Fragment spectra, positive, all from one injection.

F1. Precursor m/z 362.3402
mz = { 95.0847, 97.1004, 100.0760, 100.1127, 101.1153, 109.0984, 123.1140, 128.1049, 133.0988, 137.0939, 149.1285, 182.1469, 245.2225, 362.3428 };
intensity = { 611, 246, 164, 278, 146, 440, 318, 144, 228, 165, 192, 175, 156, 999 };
Best ion formula, uncertain: C24H44NO+. RT 8.0 min.

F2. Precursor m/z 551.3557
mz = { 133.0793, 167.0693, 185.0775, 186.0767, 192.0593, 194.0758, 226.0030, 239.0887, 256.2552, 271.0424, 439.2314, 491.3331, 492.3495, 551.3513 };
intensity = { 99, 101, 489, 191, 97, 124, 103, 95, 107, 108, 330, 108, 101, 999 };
C29H52NaO8+; most likely C29H52O8 as [M+Na]+. No structure assigned. A better scan would help confirm this. Confidence 0.74. RT 8.1 min.
Annotated peaks: m/z 551.3513 C29H52NaO8+ precursor; m/z 491.3331 C27H48NaO6+ (loss of C2H4O2); m/z 439.2314 C21H36NaO8+; m/z 271.0424 C9H12NaO8+; m/z 239.0887 C10H16NaO5+; m/z 185.0775 C7H14NaO4+

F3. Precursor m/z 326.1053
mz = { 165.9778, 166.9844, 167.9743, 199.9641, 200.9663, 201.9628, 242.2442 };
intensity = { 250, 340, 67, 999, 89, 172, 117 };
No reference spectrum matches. Formula candidates: C15H20NO5S+ (57% of fragment height). RT 8.1 min.

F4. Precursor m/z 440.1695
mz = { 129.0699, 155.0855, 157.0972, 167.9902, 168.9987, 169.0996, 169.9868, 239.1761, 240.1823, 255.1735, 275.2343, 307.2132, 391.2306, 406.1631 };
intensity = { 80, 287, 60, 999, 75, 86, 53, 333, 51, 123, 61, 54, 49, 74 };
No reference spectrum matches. No confident formula. Small ions: 155.0855 C12H11+, 129.0699 C10H9+. RT 8.2 min.

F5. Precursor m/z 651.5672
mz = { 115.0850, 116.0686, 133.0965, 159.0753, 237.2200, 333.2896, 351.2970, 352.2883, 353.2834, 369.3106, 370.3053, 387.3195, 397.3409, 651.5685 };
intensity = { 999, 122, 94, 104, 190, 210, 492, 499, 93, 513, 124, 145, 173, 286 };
Best ion formula, uncertain: C39H75N2O5+. A better scan would help confirm this. Confidence 0.69. RT 8.2 min.
Candidates for C39H74N2O5 [M+H]+, with the chance of each: CCCCCCCCC=CCCCCCCCC(=O)OC(CCCCCCCCCCCCC)CC(=O)NC(CCCN)C(=O)O (in silico), p=6%; CCCCCCCCC=CCCCCCCCC(=O)OC(CCCCCCCC)CCCCCCC(=O)NC(CCCN)C(=O)O, p=4%; none of these, p=90%
Annotated peaks: m/z 651.5685 C39H75N2O5+ precursor; m/z 397.3409 C23H45N2O3+; m/z 387.3195 C21H43N2O4+; m/z 369.3106 C21H41N2O3+; m/z 353.2834 C25H37O+; m/z 352.2883 C24H36N2+•; m/z 333.2896 C21H37N2O+; m/z 237.2200 C16H29O+; m/z 159.0753 C6H11N2O3+; m/z 133.0965 C5H13N2O2+

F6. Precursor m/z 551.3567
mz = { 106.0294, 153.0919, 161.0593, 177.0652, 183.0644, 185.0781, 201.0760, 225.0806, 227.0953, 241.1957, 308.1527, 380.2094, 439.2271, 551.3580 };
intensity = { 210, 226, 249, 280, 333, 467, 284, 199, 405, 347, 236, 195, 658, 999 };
Best ion formula, uncertain: C29H52NaO8+. A better scan would help confirm this. RT 8.2 min.

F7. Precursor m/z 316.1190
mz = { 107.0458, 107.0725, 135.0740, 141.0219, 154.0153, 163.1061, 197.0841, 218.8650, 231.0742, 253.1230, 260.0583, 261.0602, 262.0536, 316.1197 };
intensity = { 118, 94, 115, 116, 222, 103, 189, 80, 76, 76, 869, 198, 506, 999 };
Tentatively Bumetrizole, Cc1cc(-n2nc3ccc(Cl)cc3n2)c(O)c(C(C)(C)C)c1 (C17H18ClN3O, [M+H]+). Class: Azoles. Confidence 0.62. RT 8.2 min.
Candidates for C17H18ClN3O [M+H]+, with the chance of each: Bumetrizole, Cc1cc(-n2nc3ccc(Cl)cc3n2)c(O)c(C(C)(C)C)c1, p=62%; none of these, p=38%
Annotated peaks: m/z 316.1197 C17H19ClN3O+ precursor; m/z 260.0583 C13H11ClN3O+ (loss of C4H8); m/z 197.0841 C10H14ClN2+; m/z 141.0219 C6H6ClN2+; m/z 107.0725 C7H9N+•

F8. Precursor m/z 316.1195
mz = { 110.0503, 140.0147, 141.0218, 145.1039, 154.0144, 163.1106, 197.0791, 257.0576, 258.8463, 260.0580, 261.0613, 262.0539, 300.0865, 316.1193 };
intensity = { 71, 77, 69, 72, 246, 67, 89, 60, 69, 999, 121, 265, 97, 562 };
Tentatively Bumetrizole, Cc1cc(-n2nc3ccc(Cl)cc3n2)c(O)c(C(C)(C)C)c1 (C17H18ClN3O, [M+H]+). Class: Azoles. Confidence 0.62. RT 8.3 min.
Candidates for C17H18ClN3O [M+H]+, with the chance of each: Bumetrizole, Cc1cc(-n2nc3ccc(Cl)cc3n2)c(O)c(C(C)(C)C)c1, p=62%; none of these, p=38%
Annotated peaks: m/z 316.1193 C17H19ClN3O+ precursor; m/z 260.0580 C13H11ClN3O+ (loss of C4H8); m/z 141.0218 C6H6ClN2+

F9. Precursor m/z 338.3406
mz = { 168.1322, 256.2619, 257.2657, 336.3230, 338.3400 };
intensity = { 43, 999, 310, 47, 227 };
[M+H]+ of C22H43NO; a weak lead is N-cyclohexylhexadecanamide, CCCCCCCCCCCCCCCC(=O)NC1CCCCC1 or something close to it. A better scan would help confirm this. Confidence 0.67. RT 8.3 min.
Candidates for C22H43NO [M+H]+, with the chance of each: N-cyclohexylhexadecanamide, CCCCCCCCCCCCCCCC(=O)NC1CCCCC1, p=67%; none of these, p=33%
Annotated peaks: m/z 338.3400 C22H44NO+ precursor; m/z 256.2619 C16H34NO+ (loss of C6H10)

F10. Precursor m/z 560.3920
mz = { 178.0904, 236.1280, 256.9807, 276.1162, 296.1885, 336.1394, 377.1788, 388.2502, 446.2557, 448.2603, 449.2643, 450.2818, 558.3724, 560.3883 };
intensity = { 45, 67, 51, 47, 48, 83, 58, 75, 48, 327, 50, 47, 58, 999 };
Best ion formula, uncertain: C31H55NNaO6+. A better scan would help confirm this. RT 8.3 min.

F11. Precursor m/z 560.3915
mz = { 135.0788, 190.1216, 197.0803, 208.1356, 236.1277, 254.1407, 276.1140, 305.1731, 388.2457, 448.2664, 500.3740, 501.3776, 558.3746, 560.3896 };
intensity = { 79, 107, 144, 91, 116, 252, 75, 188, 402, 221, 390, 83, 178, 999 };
C31H55NNaO6+; most likely C31H55NO6 as [M+Na]+. No structure assigned. Confidence 0.80. RT 8.4 min.
Annotated peaks: m/z 560.3896 C31H55NNaO6+ precursor; m/z 448.2664 C23H39NNaO6+; m/z 388.2457 C21H35NNaO4+; m/z 254.1407 C13H20NO4+; m/z 197.0803 C10H13O4+; m/z 135.0788 C7H12NaO+

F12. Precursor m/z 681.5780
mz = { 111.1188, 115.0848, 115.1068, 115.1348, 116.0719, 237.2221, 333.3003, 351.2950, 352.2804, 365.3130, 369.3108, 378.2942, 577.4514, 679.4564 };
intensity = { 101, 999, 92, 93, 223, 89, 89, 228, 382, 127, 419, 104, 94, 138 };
C40H77N2O6+; most likely C40H76N2O6 as [M+H]+. No structure assigned. RT 8.5 min.

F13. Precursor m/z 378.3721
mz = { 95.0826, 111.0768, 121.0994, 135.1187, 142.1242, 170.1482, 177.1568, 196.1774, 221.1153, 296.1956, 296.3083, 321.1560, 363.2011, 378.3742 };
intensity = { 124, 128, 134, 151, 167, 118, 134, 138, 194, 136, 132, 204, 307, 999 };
Best ion formula, uncertain: C25H48NO+. A better scan would help confirm this. Some main peaks are unassigned, so the spectrum may be mixed. RT 8.7 min.

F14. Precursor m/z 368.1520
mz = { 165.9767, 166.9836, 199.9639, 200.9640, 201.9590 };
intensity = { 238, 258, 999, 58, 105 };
Best ion formula, uncertain: C19H30NS3+. RT 8.7 min.

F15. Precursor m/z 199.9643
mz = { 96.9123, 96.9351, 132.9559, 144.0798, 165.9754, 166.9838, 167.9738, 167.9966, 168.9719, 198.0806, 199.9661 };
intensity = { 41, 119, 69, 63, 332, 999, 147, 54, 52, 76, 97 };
Best ion formula, uncertain: C7H6NS3+. Some main peaks are unassigned, so the spectrum may be mixed. RT 8.7 min.

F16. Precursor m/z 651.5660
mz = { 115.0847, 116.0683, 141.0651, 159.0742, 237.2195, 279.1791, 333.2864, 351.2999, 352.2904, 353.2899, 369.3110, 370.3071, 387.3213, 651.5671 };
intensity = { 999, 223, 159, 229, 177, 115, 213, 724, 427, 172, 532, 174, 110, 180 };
C39H75N2O5+; most likely C39H74N2O5 as [M+H]+. No structure assigned. A better scan would help confirm this. Confidence 0.70. RT 8.7 min.
Candidates for C39H74N2O5 [M+H]+, with the chance of each: CCCCCCCCC=CCCCCCCCC(=O)OC(CCCCCCCC)CCCCCCC(=O)NC(CCCN)C(=O)O, p=13%; CCCCCCC=CCCCCCCCC(=O)OC(CCCCCCCCC)CCCCCCCC(=O)NC(CCCN)C(=O)O, p=6%; none of these, p=81%
Annotated peaks: m/z 651.5671 C39H75N2O5+ precursor; m/z 387.3213 C21H43N2O4+; m/z 369.3110 C21H41N2O3+; m/z 352.2904 C24H36N2+•; m/z 351.2999 C21H39N2O2+; m/z 141.0651 C6H9N2O2+

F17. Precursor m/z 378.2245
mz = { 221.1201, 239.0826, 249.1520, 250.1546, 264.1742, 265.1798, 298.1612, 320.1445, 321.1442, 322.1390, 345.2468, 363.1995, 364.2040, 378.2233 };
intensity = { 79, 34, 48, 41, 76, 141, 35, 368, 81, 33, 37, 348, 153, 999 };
C25H32NS+; most likely C25H31NS as [M+H]+. No structure assigned. Confidence 0.82. RT 8.7 min.
Annotated peaks: m/z 378.2233 C25H32NS+ precursor; m/z 363.1995 C24H29NS+•; m/z 345.2468 C25H31N+•; m/z 320.1445 C21H22NS+ (loss of C4H10); m/z 298.1612 C19H24NS+ (loss of C6H8); m/z 264.1742 C19H22N+; m/z 249.1520 C18H19N+•; m/z 221.1201 C16H15N+•

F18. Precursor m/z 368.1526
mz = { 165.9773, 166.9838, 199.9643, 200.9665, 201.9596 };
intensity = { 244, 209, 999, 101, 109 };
Best ion formula, uncertain: C19H30NS3+. RT 8.7 min.

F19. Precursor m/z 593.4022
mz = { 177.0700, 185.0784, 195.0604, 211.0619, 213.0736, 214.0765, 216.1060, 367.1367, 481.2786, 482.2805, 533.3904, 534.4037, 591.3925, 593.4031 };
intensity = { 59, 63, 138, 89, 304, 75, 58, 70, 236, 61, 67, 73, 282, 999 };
The ion is C32H58NaO8+. A better scan would help confirm this. RT 8.7 min.

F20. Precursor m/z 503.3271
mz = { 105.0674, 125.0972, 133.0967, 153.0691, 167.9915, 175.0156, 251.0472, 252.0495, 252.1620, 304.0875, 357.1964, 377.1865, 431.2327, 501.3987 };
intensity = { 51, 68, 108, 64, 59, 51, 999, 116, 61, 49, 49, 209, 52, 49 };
Best ion formula, uncertain: C30H48O4P+. Class: Organic phosphoric acids and derivatives. Confidence 0.57. RT 8.7 min.
Candidates for C30H47O4P [M+H]+, with the chance of each: 2-heptylundecyl diphenyl phosphate, CCCCCCCCCC(CCCCCCC)COP(=O)(Oc1ccccc1)Oc1ccccc1, p=20%; bis(4-nonylphenyl) hydrogen phosphate, CCCCCCCCCc1ccc(OP(=O)(O)Oc2ccc(CCCCCCCCC)cc2)cc1, p=10%; dinonyl (2-phenylphenyl) phosphate, CCCCCCCCCOP(=O)(OCCCCCCCCC)Oc1ccccc1-c1ccccc1, p=5%; none of these, p=65%
Annotated peaks: m/z 431.2327 C25H36O4P+ (loss of C5H12); m/z 377.1865 C21H30O4P+; m/z 251.0472 C12H12O4P+; m/z 175.0156 C6H8O4P+; m/z 153.0691 C12H9+; m/z 125.0972 C8H13O+

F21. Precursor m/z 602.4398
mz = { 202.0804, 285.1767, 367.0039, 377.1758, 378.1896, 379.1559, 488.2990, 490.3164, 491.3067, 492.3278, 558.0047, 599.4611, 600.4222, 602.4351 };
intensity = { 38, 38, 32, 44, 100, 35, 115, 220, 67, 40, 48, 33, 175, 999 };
Best ion formula, uncertain: C34H61NNaO6+. RT 8.9 min.

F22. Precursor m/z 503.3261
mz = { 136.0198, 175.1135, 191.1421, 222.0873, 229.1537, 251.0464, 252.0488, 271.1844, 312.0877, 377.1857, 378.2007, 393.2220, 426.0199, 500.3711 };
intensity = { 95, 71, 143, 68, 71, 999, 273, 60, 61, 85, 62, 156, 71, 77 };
Best ion formula, uncertain: C30H48O4P+. A better scan would help confirm this. Confidence 0.73. RT 8.9 min.
Candidates for C30H47O4P [M+H]+, with the chance of each: bis(4-nonylphenyl) hydrogen phosphate, CCCCCCCCCc1ccc(OP(=O)(O)Oc2ccc(CCCCCCCCC)cc2)cc1, p=34%; none of these, p=66%
Annotated peaks: m/z 393.2220 C22H34O4P+; m/z 377.1857 C21H30O4P+; m/z 251.0464 C12H12O4P+; m/z 191.1421 C13H19O+

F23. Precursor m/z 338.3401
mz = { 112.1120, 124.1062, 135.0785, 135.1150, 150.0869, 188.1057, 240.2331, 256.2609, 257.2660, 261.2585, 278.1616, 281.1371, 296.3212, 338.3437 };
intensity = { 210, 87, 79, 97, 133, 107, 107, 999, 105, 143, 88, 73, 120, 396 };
The ion is C22H44NO+. A better scan would help confirm this. Some main peaks are unassigned, so the spectrum may be mixed. RT 8.9 min.

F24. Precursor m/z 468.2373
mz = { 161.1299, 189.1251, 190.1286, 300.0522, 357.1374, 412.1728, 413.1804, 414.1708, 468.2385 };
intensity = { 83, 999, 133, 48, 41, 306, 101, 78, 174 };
Best ion formula, uncertain: C27H34NO6+. A better scan would help confirm this. Some main peaks are unassigned, so the spectrum may be mixed. RT 8.9 min.

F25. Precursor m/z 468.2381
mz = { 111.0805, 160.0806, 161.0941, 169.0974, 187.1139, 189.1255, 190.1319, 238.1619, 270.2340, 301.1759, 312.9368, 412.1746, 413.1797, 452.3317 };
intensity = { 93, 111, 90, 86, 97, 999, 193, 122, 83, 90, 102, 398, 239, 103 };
Best ion formula, uncertain: C27H34NO6+. RT 8.9 min.

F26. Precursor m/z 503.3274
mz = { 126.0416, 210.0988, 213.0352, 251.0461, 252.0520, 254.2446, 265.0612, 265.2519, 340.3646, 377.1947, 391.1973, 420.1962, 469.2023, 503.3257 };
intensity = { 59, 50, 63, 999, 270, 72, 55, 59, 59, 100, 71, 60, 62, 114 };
Best ion formula, uncertain: C30H48O4P+. A better scan would help confirm this. Confidence 0.73. RT 8.9 min.
Candidates for C30H47O4P [M+H]+, with the chance of each: bis(4-nonylphenyl) hydrogen phosphate, CCCCCCCCCc1ccc(OP(=O)(O)Oc2ccc(CCCCCCCCC)cc2)cc1, p=34%; none of these, p=66%
Annotated peaks: m/z 503.3257 C30H48O4P+ precursor; m/z 265.2519 C18H33O+; m/z 265.0612 C13H14O4P+; m/z 251.0461 C12H12O4P+

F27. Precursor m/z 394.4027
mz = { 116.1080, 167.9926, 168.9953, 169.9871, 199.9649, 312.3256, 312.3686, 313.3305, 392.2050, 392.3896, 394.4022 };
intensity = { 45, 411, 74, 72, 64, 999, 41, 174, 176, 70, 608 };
C26H52NO+; most likely C26H51NO as [M+H]+. No structure assigned. Confidence 0.81. RT 9.0 min.
Candidates for C26H51NO [M+H]+, with the chance of each: CCCCCCCCCCCCCCCCCCCC(=O)NC1CCCCC1 (in silico), p=17%; CC(C)CCCC(C)CCCC(C)CCCC(C)CC(=O)NC1CCCCC1 (in silico), p=3%; none of these, p=80%
Annotated peaks: m/z 394.4022 C26H52NO+ precursor; m/z 312.3256 C20H42NO+ (loss of C6H10); m/z 116.1080 C6H14NO+

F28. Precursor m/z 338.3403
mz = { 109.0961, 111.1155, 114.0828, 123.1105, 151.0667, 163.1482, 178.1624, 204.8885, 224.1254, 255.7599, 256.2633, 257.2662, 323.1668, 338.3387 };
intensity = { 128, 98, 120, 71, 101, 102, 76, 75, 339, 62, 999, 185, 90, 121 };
The ion is C22H44NO+. A better scan would help confirm this. Confidence 0.93. RT 9.0 min.
Annotated peaks: m/z 338.3387 C22H44NO+ precursor; m/z 256.2633 C16H34NO+ (loss of C6H10); m/z 163.1482 C12H19+

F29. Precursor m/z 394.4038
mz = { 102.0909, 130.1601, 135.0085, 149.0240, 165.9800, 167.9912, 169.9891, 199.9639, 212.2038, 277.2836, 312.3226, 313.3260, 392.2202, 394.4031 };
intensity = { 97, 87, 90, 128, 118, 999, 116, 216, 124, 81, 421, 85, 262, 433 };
The ion is C26H52NO+. A better scan would help confirm this. Some main peaks are unassigned, so the spectrum may be mixed. RT 9.0 min.

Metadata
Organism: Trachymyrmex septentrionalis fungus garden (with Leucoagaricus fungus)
Instrument: maXis
Study design: Fungus gardens of the ant Trachymyrmex septentrionalis were collected from colonies at several sites and extracted with dichloromethane-methanol. The study is a survey of fungus garden chemistry by LC-MS/MS, with solvent blanks and standard mixes as controls.
Run details: extract: dichloromethane-methanol 2:1; material: fungus garden; latitude and longitude as deposited: 34.39 N, 79.00 W; method: UPLC C18 reversed phase, maXis Q-TOF, ESI positive; health: healthy; setting: North Carolina (colony collection site)
Project: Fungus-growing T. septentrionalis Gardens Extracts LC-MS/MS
Tags: Trachymyrmex septentrionalis
